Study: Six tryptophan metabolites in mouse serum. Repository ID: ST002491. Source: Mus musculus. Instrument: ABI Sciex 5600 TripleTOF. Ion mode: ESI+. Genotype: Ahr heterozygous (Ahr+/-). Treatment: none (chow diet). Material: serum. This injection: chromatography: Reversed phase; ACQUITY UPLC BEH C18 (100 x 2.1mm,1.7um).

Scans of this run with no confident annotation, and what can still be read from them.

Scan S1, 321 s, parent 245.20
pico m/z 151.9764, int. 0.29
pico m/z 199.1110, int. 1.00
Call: Likely inorganic or metal-containing ion. This scan alone may not settle the call.

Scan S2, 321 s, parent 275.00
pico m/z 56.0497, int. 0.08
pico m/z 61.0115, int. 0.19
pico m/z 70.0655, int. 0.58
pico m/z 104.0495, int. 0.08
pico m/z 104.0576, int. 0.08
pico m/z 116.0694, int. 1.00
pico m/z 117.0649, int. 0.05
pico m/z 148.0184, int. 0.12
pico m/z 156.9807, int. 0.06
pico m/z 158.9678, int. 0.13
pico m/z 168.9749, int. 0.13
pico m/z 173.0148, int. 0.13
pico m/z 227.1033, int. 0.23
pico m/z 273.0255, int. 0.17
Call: Likely inorganic or metal-containing ion. This scan alone may not settle the call.

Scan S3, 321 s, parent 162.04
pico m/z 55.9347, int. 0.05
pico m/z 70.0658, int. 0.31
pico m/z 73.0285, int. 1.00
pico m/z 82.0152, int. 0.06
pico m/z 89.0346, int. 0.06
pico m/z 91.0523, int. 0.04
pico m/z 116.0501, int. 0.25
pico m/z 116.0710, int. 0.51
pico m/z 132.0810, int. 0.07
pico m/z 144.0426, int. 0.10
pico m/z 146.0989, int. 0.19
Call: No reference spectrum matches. Formula: undetermined. Small ions: 73.0285 C3H5O2+.

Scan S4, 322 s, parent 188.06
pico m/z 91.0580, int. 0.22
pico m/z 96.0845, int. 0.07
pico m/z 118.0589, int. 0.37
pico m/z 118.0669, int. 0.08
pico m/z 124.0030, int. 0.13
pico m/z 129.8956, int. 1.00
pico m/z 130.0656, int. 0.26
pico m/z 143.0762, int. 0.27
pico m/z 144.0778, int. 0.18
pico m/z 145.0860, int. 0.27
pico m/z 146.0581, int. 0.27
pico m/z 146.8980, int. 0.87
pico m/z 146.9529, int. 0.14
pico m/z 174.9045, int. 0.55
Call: Likely inorganic or metal-containing ion. This scan alone may not settle the call.

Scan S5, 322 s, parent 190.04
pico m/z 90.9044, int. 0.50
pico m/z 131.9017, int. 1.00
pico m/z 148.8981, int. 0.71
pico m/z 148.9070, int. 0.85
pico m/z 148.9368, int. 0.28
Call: Likely inorganic or metal-containing ion. This scan alone may not settle the call.

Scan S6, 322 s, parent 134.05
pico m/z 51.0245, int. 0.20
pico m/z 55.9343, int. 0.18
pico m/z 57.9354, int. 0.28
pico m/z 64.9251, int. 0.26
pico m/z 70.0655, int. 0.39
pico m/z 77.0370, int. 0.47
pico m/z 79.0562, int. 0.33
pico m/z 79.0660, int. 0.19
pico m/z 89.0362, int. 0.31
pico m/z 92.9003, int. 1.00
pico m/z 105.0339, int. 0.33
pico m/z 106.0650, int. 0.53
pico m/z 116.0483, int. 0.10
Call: Likely inorganic or metal-containing ion. This scan alone may not settle the call.

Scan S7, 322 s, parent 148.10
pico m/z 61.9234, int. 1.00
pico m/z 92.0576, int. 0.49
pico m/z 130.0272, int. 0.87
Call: Likely inorganic or metal-containing ion. This scan alone may not settle the call.

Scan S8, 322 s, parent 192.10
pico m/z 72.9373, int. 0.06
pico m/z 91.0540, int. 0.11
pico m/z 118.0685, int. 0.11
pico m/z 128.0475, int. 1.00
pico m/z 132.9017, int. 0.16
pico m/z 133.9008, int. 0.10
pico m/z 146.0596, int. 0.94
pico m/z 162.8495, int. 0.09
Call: Likely inorganic or metal-containing ion. This scan alone may not settle the call.

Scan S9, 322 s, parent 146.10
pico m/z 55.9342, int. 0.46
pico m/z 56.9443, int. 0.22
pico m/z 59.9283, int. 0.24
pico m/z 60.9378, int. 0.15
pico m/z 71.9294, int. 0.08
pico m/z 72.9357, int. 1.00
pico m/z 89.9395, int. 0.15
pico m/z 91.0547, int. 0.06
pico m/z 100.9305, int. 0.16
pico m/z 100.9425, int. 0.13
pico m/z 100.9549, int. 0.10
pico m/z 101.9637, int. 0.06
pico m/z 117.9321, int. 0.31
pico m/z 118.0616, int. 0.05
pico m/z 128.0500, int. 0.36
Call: Likely inorganic or metal-containing ion. This scan alone may not settle the call.

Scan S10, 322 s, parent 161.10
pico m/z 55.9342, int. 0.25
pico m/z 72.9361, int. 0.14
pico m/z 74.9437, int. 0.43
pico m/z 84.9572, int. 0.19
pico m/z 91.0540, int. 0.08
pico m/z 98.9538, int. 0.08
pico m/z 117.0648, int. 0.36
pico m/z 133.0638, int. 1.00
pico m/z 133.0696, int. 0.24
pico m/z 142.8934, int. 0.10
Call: Likely inorganic or metal-containing ion. This scan alone may not settle the call.

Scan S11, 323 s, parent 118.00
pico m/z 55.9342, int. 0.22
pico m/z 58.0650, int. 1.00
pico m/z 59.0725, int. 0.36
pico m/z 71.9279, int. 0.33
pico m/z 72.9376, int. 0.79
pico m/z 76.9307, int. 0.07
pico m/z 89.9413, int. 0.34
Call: Likely inorganic or metal-containing ion.

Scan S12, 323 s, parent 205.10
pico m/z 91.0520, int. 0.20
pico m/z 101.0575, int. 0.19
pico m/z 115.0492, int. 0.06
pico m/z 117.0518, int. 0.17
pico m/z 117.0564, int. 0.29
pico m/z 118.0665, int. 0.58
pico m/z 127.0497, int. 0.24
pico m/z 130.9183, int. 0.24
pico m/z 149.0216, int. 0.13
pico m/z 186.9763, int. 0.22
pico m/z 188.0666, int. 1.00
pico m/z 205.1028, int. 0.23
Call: Likely inorganic or metal-containing ion. This scan alone may not settle the call.

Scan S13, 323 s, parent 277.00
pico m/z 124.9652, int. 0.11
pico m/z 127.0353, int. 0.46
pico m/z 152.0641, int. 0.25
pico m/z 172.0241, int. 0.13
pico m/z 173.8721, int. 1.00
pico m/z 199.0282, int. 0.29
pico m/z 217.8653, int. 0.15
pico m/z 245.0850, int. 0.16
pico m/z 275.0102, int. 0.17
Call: Likely inorganic or metal-containing ion. This scan alone may not settle the call.

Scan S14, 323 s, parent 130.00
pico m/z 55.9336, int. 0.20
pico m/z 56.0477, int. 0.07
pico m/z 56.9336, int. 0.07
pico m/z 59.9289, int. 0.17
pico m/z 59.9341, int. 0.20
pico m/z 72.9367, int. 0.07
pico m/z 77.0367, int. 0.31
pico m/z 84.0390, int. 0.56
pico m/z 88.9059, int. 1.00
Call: Likely inorganic or metal-containing ion.

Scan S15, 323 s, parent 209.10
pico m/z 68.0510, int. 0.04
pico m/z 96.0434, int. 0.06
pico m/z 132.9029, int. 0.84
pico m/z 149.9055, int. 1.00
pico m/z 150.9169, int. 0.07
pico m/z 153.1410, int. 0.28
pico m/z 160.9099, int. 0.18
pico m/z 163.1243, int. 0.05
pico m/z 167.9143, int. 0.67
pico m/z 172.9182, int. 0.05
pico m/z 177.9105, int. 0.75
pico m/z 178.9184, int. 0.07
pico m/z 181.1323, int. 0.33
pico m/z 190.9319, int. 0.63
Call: Likely inorganic or metal-containing ion.

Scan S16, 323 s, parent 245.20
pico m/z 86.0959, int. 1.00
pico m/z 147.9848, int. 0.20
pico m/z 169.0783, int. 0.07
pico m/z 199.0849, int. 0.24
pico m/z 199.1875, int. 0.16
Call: Likely inorganic or metal-containing ion. This scan alone may not settle the call.

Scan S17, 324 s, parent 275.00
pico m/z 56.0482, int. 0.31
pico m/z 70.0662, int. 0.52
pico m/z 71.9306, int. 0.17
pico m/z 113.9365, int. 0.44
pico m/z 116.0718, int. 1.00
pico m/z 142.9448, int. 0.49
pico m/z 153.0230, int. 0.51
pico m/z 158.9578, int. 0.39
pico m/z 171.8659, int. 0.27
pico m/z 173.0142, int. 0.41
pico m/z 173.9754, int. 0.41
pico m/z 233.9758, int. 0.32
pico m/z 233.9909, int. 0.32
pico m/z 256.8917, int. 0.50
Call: Likely inorganic or metal-containing ion. This scan alone may not settle the call.

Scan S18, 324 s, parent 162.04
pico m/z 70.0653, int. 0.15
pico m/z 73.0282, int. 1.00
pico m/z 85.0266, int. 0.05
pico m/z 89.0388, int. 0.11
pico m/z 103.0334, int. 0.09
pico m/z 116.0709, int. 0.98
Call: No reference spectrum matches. Formula: undetermined. Small ions: 73.0282 C3H5O2+.

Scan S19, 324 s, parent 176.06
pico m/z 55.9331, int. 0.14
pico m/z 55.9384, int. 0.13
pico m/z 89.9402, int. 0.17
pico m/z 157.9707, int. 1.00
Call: Likely inorganic or metal-containing ion. This scan alone may not settle the call.

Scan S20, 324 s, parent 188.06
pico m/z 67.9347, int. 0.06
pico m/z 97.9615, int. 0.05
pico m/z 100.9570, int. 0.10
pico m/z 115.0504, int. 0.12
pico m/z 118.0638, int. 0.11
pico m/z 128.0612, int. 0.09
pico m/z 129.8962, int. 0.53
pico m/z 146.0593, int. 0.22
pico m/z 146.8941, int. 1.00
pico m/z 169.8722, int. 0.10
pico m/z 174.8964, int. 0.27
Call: Likely inorganic or metal-containing ion.

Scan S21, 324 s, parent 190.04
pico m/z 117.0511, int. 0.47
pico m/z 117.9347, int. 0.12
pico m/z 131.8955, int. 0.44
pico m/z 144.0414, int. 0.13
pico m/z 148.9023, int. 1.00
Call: Likely inorganic or metal-containing ion. This scan alone may not settle the call.

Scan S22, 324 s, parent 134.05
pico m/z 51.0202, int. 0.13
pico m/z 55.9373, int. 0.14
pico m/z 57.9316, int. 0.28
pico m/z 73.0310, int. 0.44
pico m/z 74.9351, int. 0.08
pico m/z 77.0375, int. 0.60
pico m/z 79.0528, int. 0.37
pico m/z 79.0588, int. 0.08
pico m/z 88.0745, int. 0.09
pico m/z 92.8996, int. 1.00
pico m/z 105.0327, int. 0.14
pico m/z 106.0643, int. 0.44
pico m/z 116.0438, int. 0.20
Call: Likely inorganic or metal-containing ion. This scan alone may not settle the call.

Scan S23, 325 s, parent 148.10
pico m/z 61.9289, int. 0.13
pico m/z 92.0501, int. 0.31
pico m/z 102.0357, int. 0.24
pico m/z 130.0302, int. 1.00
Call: Likely inorganic or metal-containing ion. This scan alone may not settle the call.

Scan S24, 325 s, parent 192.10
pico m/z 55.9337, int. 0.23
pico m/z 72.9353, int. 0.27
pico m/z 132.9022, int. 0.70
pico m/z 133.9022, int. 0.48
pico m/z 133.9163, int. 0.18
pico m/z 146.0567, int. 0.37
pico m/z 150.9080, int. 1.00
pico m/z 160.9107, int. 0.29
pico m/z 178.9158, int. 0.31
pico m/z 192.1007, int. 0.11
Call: Likely inorganic or metal-containing ion. The spectrum may be mixed.

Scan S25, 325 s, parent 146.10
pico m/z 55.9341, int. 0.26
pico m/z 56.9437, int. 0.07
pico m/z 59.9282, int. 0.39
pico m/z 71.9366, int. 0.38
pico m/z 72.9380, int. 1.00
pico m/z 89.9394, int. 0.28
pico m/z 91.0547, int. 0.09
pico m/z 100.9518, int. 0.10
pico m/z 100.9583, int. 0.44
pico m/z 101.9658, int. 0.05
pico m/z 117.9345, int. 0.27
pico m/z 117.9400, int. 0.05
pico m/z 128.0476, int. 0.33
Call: Likely inorganic or metal-containing ion. This scan alone may not settle the call.
